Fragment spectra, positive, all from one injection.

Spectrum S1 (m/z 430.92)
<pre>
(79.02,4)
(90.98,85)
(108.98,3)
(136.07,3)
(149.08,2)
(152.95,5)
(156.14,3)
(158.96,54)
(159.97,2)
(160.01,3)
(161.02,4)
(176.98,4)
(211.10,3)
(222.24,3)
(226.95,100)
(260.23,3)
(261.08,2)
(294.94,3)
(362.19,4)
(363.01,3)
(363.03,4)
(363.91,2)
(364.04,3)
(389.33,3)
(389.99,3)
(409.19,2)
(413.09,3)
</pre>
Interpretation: Likely inorganic or metal-containing ion. Elutes at 454 s.

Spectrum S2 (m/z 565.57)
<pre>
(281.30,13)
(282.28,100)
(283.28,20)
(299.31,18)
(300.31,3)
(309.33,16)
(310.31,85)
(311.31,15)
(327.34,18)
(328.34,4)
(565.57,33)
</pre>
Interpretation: [M+H]+ of C36H72N2O2; probably N-[2-(hexadecanoylamino)ethyl]octadecanamide, CCCCCCCCCCCCCCCCCC(=O)NCCNC(=O)CCCCCCCCCCCCCCC or a near isomer. Elutes at 340 s.
Structure candidates for C36H72N2O2 [M+H]+, most likely first: N-[2-(hexadecanoylamino)ethyl]octadecanamide, CCCCCCCCCCCCCCCCCC(=O)NCCNC(=O)CCCCCCCCCCCCCCC, p=0.73 | none of these, p=0.27

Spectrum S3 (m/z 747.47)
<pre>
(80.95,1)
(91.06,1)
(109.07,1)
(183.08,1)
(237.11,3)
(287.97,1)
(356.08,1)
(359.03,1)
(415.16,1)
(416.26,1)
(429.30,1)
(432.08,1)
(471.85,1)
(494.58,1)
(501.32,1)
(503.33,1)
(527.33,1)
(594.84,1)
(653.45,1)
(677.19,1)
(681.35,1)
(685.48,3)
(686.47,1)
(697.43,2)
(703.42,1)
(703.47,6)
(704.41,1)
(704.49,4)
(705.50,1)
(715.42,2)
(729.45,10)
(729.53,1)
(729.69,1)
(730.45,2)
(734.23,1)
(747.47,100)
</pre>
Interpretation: [M+Na]+ of C40H68O11; best candidate, uncertain: Nigericin, COC1CC(CC2CCC(C)C(C(C)C(=O)O)O2)OC2(OC(C)(C3CCC(C)(C4OC(C5OC(O)(CO)C(C)CC5C)CC4C)O3)CC2C)C1C. Elutes at 321 s.
Structure candidates for C40H68O11 [M+Na]+, most likely first: Nigericin, COC1CC(CC2CCC(C)C(C(C)C(=O)O)O2)OC2(OC(C)(C3CCC(C)(C4OC(C5OC(O)(CO)C(C)CC5C)CC4C)O3)CC2C)C1C, p=0.56 | CC1CC(C)C(O)(CO)OC1C1CC(C)C(C2(C)CCC(C3(C)CC(C)C4(OC(CC5CCC(C)C(C(C)C(=O)O)O5)CC(CO)C4C)O3)O2)O1, p=0.09 | none of these, p=0.35

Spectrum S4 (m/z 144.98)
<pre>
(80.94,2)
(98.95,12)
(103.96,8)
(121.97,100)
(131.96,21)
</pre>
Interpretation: Probably not a sample metabolite as such: chromium adduct ion, CrC2H7NO3+. This scan alone may not settle the call. Elutes at 456 s.

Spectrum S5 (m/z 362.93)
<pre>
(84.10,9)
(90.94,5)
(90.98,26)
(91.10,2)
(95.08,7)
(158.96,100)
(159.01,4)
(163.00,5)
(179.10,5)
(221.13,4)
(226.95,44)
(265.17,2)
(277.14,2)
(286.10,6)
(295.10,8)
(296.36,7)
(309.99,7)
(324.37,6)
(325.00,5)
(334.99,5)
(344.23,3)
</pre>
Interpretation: Likely inorganic or metal-containing ion. Elutes at 442 s.

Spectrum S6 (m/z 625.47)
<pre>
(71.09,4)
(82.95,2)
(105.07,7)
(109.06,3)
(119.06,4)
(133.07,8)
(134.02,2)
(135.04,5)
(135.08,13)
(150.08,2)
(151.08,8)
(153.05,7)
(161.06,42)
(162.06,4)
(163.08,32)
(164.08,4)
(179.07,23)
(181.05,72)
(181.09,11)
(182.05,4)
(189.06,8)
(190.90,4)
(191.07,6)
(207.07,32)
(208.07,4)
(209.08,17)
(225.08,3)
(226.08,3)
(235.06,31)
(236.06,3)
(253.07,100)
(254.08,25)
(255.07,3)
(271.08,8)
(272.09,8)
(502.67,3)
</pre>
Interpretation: Ion formula probably C36H65O8+. Elutes at 336 s.

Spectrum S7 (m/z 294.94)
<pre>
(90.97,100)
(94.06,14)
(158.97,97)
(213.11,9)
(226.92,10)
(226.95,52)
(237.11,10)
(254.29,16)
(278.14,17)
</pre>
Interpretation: Likely inorganic or metal-containing ion. Elutes at 463 s.

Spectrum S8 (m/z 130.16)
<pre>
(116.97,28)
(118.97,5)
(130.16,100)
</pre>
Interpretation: Ion formula probably C8H20N+. Elutes at 352 s.

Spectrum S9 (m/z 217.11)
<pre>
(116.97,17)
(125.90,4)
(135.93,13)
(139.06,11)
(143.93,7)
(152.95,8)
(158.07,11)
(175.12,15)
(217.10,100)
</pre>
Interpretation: Likely inorganic or metal-containing ion. This scan alone may not settle the call. Elutes at 357 s.

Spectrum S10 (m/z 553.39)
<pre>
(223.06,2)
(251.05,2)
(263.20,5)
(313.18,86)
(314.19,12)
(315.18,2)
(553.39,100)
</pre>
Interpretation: Ion formula probably C30H58NaO5S+. Elutes at 350 s.
Structure candidates for C30H58O5S [M+Na]+, most likely first: Didodecyl 3,3'-sulphinylbispropionate, CCCCCCCCCCCCOC(=O)CC[S+]([O-])CCC(=O)OCCCCCCCCCCCC, p=0.37 | none of these, p=0.63

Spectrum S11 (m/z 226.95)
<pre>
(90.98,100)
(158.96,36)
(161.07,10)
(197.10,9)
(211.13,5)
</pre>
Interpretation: Probably not a sample metabolite as such: salt cluster ion, C3HO4F3Na3+. This scan alone may not settle the call. Elutes at 462 s.

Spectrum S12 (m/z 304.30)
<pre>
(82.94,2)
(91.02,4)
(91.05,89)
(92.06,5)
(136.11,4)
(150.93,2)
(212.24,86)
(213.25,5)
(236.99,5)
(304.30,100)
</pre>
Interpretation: Tentatively Benzododecinium, CCCCCCCCCCCC[N+](C)(C)Cc1ccccc1 or a related isomer (C21H38N, [M]+). Likely class: Benzene and substituted derivatives. Elutes at 463 s.
Structure candidates for C21H38N [M]+, most likely first: Benzododecinium, CCCCCCCCCCCC[N+](C)(C)Cc1ccccc1, p=0.63 | none of these, p=0.37

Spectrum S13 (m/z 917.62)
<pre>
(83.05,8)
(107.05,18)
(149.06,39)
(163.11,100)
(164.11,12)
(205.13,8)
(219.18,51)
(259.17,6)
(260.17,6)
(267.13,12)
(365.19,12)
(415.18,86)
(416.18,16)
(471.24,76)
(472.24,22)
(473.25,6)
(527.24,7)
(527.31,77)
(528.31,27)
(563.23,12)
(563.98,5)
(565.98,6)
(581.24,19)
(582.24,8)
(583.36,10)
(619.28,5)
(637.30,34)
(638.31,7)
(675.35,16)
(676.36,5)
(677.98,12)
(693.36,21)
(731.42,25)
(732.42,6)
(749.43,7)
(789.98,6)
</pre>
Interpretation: Likely CC(C)(C)c1cc(CCC(=O)OCC(CO)(COC(=O)CCc2cc(C(C)(C)C)c(O)c(C(C)(C)C)c2)COC(=O)CCc2cc(C(C)(C)C)c(O)c(C(C)(C)C)c2)cc(C(C)(C)C)c1O (C56H84O10, [M+H]+). This scan alone may not settle the call. Elutes at 325 s.
Structure candidates for C56H84O10 [M+H]+, most likely first: CC(C)(C)c1cc(CCC(=O)OCC(CO)(COC(=O)CCc2cc(C(C)(C)C)c(O)c(C(C)(C)C)c2)COC(=O)CCc2cc(C(C)(C)C)c(O)c(C(C)(C)C)c2)cc(C(C)(C)C)c1O, p=0.71 | none of these, p=0.29

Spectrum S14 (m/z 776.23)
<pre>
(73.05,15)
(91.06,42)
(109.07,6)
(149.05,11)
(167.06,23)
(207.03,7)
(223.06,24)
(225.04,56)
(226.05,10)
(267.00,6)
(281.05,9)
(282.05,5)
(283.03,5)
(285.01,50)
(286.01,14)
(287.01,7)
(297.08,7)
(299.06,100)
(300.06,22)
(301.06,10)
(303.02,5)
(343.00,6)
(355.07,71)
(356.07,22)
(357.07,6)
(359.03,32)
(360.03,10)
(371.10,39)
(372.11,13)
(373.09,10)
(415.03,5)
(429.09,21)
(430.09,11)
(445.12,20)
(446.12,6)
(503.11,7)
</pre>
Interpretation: Likely siloxane background ion. This scan alone may not settle the call. Elutes at 342 s.

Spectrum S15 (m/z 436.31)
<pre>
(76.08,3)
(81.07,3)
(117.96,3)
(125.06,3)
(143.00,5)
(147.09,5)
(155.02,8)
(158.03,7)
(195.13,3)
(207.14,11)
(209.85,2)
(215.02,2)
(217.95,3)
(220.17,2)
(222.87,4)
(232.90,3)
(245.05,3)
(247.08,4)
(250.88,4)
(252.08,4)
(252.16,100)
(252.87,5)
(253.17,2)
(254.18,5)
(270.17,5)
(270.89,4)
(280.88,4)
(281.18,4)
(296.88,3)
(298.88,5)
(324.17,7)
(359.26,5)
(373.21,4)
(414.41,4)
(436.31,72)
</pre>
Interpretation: Ion formula probably C25H42NO5+. Elutes at 293 s.

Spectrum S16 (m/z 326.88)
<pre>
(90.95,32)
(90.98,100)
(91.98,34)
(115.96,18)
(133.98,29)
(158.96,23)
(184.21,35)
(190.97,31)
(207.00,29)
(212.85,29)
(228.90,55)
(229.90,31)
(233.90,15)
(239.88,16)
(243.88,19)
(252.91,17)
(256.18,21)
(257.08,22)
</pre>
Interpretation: Probably not a sample metabolite as such: salt cluster ion, C2H6O6Cl2Na4K+. This scan alone may not settle the call. Elutes at 441 s.

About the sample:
Instrument: Maxis II HD Bruker q-TOF
Run type: standard
Dataset: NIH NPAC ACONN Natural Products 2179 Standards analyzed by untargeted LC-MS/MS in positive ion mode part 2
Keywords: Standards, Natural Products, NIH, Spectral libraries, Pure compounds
